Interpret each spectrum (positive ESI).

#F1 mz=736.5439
[57.034,288] C3H5O+
[57.070,44] C4H9+
[59.050,999] C3H7O+
[81.070,62] C6H9+
[87.044,140] C4H7O2+
[89.060,32]
[95.086,53] C7H11+
[99.081,42] C6H11O+
[107.086,35]
[109.101,59] C8H13+
[115.075,120] C6H11O2+
[117.091,184] C6H13O2+
[133.086,29]
[138.057,29]
[157.122,41] C9H17O2+
[175.133,55] C9H19O3+
[233.175,34]
[299.257,113] C18H35O3+
[300.261,31]
[313.276,43] C19H37O3+
[314.276,59]
[633.311,29]
[673.595,30]
[736.549,684] C44H75NNaO6+ precursor
Call: C44H75NNaO6+; most likely C44H75NO6 as [M+Na]+. No structure assigned. Another ion of the same compound would help confirm this. Retention 449 s.

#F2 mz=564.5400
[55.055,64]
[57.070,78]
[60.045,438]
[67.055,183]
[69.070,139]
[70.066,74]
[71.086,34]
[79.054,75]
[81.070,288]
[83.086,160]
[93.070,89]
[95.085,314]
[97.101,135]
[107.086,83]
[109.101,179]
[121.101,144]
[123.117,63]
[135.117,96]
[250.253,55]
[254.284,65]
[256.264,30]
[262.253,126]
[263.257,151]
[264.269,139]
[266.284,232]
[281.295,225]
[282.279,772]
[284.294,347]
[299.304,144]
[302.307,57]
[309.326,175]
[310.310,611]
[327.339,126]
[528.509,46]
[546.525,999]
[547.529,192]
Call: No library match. No formula scored well. Fragments with one fitting formula: 123.117 C9H15+, 109.101 C8H13+, 107.086 C8H11+, 97.101 C7H13+, 95.085 C7H11+, 93.070 C7H9+, 83.086 C6H11+, 81.070 C6H9+, 79.054 C6H7+, 70.066 C4H8N+, 69.070 C5H9+, 67.055 C5H7+, 60.045 C2H6NO+, 57.070 C4H9+, 55.055 C4H7+. Retention 446 s.

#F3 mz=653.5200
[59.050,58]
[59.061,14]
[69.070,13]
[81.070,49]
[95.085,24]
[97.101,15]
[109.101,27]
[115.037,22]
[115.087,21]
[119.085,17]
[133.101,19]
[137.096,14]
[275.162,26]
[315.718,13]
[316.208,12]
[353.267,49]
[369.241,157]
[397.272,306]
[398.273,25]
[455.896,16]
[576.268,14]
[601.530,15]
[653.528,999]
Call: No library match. No formula scored well. Fragments with one fitting formula: 119.085 C9H11+, 115.087 C5H11N2O+, 109.101 C8H13+, 95.085 C7H11+, 81.070 C6H9+, 59.050 C3H7O+. Retention 452 s.

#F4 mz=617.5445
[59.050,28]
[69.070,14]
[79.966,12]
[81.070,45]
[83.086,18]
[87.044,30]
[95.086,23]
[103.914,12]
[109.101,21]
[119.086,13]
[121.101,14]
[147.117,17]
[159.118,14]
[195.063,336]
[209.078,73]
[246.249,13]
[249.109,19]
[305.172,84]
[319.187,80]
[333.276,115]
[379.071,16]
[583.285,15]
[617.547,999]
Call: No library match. No formula scored well. Fragments with one fitting formula: 147.117 C11H15+, 109.101 C8H13+, 95.086 C7H11+, 87.044 C4H7O2+, 83.086 C6H11+, 81.070 C6H9+, 59.050 C3H7O+. Retention 447 s.

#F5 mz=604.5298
[55.055,22] C4H7+
[57.070,24] C4H9+
[59.050,81] C3H7O+
[67.055,190] C5H7+
[69.070,70] C5H9+
[79.055,28] C6H7+
[81.070,339] C6H9+
[83.086,56] C6H11+
[93.070,49] C7H9+
[95.086,331] C7H11+
[97.101,43] C7H13+
[107.086,57] C8H11+
[109.101,151] C8H13+
[119.086,36] C9H11+
[121.101,64]
[123.117,74] C9H15+
[131.085,33] C10H11+
[133.101,43]
[135.117,56]
[137.133,96] C10H17+
[147.117,35] C11H15+
[149.133,41] C11H17+
[159.117,36] C12H15+
[161.133,32] C12H17+
[163.148,32] C12H19+
[173.133,58] C13H17+
[177.127,22] C12H17O+
[187.148,25] C14H19+
[191.143,31] C13H19O+
[243.210,42] C18H27+
[261.221,40] C18H29O+
[279.232,124] C18H31O2+
[307.262,56] C20H35O2+
[447.348,26] C28H47O4+ (loss of C10H23N)
[587.507,42] C38H67O4+ (loss of NH3)
[604.528,999] C38H70NO4+ precursor
Call: C38H70NO4+; most likely C38H66O4 as [M+NH4]+. No structure assigned. Retention 449 s.

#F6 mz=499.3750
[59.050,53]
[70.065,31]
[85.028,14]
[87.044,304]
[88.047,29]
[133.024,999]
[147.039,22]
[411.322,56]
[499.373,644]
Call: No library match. No formula scored well. Fragments with one fitting formula: 87.044 C4H7O2+, 59.050 C3H7O+. Retention 449 s.

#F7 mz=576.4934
[55.055,17]
[57.071,24] C4H9+
[60.045,57] C2H6NO+
[67.055,55] C5H7+
[69.070,21]
[70.066,18]
[71.086,15]
[73.029,17]
[81.070,86] C6H9+
[83.086,52] C6H11+
[87.044,55] C4H7O2+
[93.070,23]
[95.086,101] C7H11+
[97.029,21]
[97.102,22]
[109.102,58] C8H13+
[121.101,32]
[135.117,18]
[144.066,30] C6H10NO3+
[145.102,18]
[159.117,15]
[162.076,67] C6H12NO4+
[195.995,13]
[235.130,584] C12H20NaO3+
[235.153,20]
[236.134,116]
[252.270,59] C17H34N+
[264.270,30] C18H34N+
[270.280,115] C17H36NO+
[297.799,15]
[370.193,17]
[413.000,15]
[414.408,143] C27H53NNa+ (loss of C7H14O4)
[558.518,105]
[559.431,17]
[576.498,999] C34H67NNaO4+ precursor
Call: C34H67NNaO4+; most likely C34H67NO4 as [M+Na]+. No structure assigned. This scan alone may not settle the call. Retention 444 s.

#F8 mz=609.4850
[57.070,7]
[59.050,7]
[69.070,9]
[81.070,9]
[83.085,8]
[87.044,22]
[95.086,17]
[97.101,7]
[107.086,7]
[109.101,7]
[110.034,8]
[123.042,23]
[149.060,7]
[165.054,9]
[180.112,18]
[194.082,41]
[195.085,6]
[245.151,8]
[247.241,9]
[273.182,75] C16H26NaO2+
[302.221,176]
[303.225,9]
[311.295,7]
[329.246,6]
[330.253,596]
[331.255,39]
[345.243,6]
[414.412,7]
[609.485,999] C38H66NaO4+ precursor
Call: Tentatively the lipid FA 36:5;O2 ethyl ester (C38H66O4, [M+Na]+). Another ion of the same compound would help confirm this. Retention 447 s.

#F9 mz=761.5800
[55.055,33]
[57.034,230] C3H5O+
[57.070,160] C4H9+
[59.050,999] C3H7O+
[60.053,35]
[67.055,60] C5H7+
[69.070,70] C5H9+
[71.086,147] C5H11+
[81.070,159] C6H9+
[83.086,62] C6H11+
[85.101,111] C6H13+
[86.097,40] C5H12N+
[87.044,214] C4H7O2+
[89.060,35]
[95.086,168] C7H11+
[97.101,68] C7H13+
[101.096,45] C6H13O+
[109.101,64] C8H13+
[115.075,71] C6H11O2+
[117.091,241] C6H13O2+
[121.101,33]
[123.117,53] C9H15+
[175.133,59] C9H19O3+
[184.073,488] C5H15NO4P+
[211.093,116]
[299.258,264] C18H35O3+
[300.066,34]
[300.260,40]
[311.148,33]
[313.273,37]
[321.241,168] C20H33O3+
[339.289,228] C21H39O3+
[340.293,44]
[351.213,50]
[719.624,40]
[720.636,46]
Call: Composition C41H82N2O8P+; not identified further. Class: Glycerophospholipids. This scan alone may not settle the call. Retention 448 s.

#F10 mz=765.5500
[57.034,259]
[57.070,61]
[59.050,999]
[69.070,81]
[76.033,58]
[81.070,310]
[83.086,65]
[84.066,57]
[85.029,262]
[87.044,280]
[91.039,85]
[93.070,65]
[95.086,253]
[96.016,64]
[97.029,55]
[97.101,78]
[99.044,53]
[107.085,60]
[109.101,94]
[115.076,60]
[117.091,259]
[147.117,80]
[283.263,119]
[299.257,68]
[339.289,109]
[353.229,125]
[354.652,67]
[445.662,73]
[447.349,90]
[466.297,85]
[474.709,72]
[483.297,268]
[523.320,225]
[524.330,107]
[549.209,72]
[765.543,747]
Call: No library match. No formula scored well. Fragments with one fitting formula: 147.117 C11H15+, 109.101 C8H13+, 107.085 C8H11+, 97.101 C7H13+, 95.086 C7H11+, 93.070 C7H9+, 91.039 C3H7O3+, 87.044 C4H7O2+, 85.029 C4H5O2+, 83.086 C6H11+, 81.070 C6H9+, 69.070 C5H9+, 59.050 C3H7O+, 57.070 C4H9+, 57.034 C3H5O+. Retention 449 s.

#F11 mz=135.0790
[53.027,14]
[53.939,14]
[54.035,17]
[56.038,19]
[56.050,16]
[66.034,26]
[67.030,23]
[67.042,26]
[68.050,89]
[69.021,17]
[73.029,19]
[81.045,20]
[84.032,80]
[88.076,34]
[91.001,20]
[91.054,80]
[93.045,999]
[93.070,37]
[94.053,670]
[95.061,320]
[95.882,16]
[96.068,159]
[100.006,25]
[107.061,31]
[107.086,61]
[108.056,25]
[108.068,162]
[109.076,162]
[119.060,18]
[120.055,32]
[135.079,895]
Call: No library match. No formula scored well. Neutral losses: HCN to 108.068. Fragments with one fitting formula: 107.086 C8H11+, 95.061 C5H7N2+, 93.045 C5H5N2+, 91.054 C7H7+, 68.050 C4H6N+. Retention 452 s.

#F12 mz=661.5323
[57.034,51] C3H5O+
[57.070,131] C4H9+
[59.050,53] C3H7O+
[67.055,66] C5H7+
[69.070,75] C5H9+
[71.086,120] C5H11+
[75.045,37] C3H7O2+
[81.070,118] C6H9+
[83.086,79] C6H11+
[85.101,81] C6H13+
[87.044,20] C4H7O2+
[95.086,166] C7H11+
[97.101,82] C7H13+
[109.101,120] C8H13+
[111.117,49] C8H15+
[121.101,21]
[123.117,81] C9H15+
[135.117,35]
[137.132,36] C10H17+
[149.133,20] C11H17+
[211.206,59] C14H27O+
[239.237,22] C16H31O+
[257.227,38] C19H29+
[285.242,481] C17H33O3+
[286.245,128]
[313.273,246] C19H37O3+
[314.278,69]
[321.168,21] C16H26NaO5+
[321.239,19]
[323.256,102] C18H36NaO3+
[339.290,65] C21H39O3+
[419.287,18]
[590.479,18]
[592.534,31]
[593.530,39]
[661.535,999] C39H74NaO6+ precursor
Call: Tentative composition C39H74NaO6+. This scan alone may not settle the call. Retention 444 s.

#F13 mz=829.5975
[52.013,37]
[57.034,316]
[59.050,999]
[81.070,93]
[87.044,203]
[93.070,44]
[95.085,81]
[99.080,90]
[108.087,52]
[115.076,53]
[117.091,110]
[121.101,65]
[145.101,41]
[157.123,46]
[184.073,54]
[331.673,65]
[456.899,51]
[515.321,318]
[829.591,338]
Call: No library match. No formula scored well. Fragments with one fitting formula: 95.085 C7H11+, 87.044 C4H7O2+, 81.070 C6H9+, 59.050 C3H7O+, 57.034 C3H5O+. Retention 443 s.

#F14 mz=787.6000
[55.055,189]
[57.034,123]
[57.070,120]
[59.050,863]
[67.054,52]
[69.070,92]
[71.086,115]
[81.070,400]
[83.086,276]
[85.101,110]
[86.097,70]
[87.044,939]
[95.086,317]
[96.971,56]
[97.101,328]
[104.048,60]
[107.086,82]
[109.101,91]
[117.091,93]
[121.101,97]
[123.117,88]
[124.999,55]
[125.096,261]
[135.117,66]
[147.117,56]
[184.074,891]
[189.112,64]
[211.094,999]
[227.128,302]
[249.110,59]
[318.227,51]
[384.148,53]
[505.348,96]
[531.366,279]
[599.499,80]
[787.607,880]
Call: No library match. No formula scored well. Fragments with one fitting formula: 147.117 C11H15+, 123.117 C9H15+, 109.101 C8H13+, 107.086 C8H11+, 97.101 C7H13+, 95.086 C7H11+, 87.044 C4H7O2+, 86.097 C5H12N+, 85.101 C6H13+, 83.086 C6H11+, 81.070 C6H9+, 71.086 C5H11+, 69.070 C5H9+, 67.054 C5H7+, 59.050 C3H7O+, 57.070 C4H9+, 57.034 C3H5O+, 55.055 C4H7+. Retention 450 s.

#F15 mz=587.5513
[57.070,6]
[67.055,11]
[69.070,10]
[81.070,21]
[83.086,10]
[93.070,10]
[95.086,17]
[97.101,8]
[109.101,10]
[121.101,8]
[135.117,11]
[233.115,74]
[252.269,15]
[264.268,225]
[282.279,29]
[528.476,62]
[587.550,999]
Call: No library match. No formula scored well. Fragments with one fitting formula: 95.086 C7H11+, 81.070 C6H9+, 67.055 C5H7+. Retention 448 s.

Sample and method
Organism: Homo sapiens
MS platform: Q Exactive
Material: feces
Method: C18 positive ESI, Q Exactive
Extract: ethanol-water (9:1)
Clinical group: healthy
Title: Amerindians UrbanizationGradient
Keywords: feces, urine, skin, urban
